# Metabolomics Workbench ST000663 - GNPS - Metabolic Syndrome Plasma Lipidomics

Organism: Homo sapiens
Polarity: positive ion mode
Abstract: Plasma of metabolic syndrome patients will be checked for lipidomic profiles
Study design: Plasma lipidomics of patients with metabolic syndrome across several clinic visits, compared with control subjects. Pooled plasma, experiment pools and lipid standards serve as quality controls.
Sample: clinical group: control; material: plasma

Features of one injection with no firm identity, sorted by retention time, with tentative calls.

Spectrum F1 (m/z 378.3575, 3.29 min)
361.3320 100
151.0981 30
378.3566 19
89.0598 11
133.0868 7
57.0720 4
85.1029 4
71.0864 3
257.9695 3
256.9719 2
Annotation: Losses from the precursor: NH3 to 361.3320. Fragments with one fitting formula: 89.0598 C4H9O2+.

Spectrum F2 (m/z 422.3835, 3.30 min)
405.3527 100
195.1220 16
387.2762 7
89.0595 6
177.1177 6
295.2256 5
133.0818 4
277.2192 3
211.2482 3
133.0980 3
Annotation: Best ion formula, uncertain: C23H52NO5+. A better scan would help confirm this.

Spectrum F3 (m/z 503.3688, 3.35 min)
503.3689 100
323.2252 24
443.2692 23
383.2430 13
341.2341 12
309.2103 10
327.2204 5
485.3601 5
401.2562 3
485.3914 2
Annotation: Best ion formula, uncertain: C29H52NaO5+. This ion alone may not settle the call.

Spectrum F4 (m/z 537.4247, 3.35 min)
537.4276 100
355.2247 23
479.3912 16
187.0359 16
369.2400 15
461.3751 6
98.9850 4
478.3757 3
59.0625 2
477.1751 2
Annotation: No annotation.

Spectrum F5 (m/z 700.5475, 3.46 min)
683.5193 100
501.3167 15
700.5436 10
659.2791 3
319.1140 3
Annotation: Tentative formulas, best first: C36H79NO9P+ (score 0.14, explains 91%); C41H75NNaO6+ (score 0.13, explains 86%). Losses from the precursor: NH3 to 683.5193.

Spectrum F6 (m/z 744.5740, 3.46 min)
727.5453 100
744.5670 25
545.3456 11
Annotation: Tentative formulas, best first: C40H78N3O9+ (score 0.20, explains 94%); C43H79NNaO7+ (score 0.13, explains 94%); C38H83NO10P+ (score 0.11, explains 94%). Losses from the precursor: NH3 to 727.5453.

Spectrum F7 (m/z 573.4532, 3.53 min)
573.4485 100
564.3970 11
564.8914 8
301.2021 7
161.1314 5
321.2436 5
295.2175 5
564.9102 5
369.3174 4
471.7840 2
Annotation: Best ion formula, uncertain: C36H61O5+. A better scan would help confirm this.

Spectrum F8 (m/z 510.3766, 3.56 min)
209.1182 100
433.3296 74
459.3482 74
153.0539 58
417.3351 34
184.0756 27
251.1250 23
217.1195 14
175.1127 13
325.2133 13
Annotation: Best ion formula, uncertain: C29H52NO6+. Estimated probability 0.62.
Annotated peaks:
433.3296 = C27H45O4+ loss of C2H7NO2
417.3351 = C27H45O3+ loss of C2H7NO3
209.1182 = C12H17O3+
184.0756 = C12H10NO+
153.0539 = C8H9O3+
